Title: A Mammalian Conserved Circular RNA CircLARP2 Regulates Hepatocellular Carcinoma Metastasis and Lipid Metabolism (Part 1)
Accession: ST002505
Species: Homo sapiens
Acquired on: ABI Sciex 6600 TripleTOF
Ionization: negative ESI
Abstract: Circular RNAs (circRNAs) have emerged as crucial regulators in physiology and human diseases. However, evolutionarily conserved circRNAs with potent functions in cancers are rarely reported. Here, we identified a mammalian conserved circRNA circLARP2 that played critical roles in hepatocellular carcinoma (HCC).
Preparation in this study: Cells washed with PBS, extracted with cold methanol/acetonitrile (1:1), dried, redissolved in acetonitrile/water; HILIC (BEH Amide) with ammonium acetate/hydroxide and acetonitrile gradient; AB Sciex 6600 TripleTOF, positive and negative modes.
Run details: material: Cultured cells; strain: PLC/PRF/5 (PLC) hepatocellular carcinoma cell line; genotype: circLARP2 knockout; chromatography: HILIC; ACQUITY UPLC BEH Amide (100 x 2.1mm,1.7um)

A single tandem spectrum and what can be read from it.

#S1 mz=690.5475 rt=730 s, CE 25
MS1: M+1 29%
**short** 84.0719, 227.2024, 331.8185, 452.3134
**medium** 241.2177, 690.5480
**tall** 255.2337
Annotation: Tentative formulas, best first: C38H77NO7P-, score 0.74. If C38H77NO7P-: fragment formulas: 255.2337 C16H31O2-, 241.2177 C15H29O2-, 227.2024 C14H27O2-.
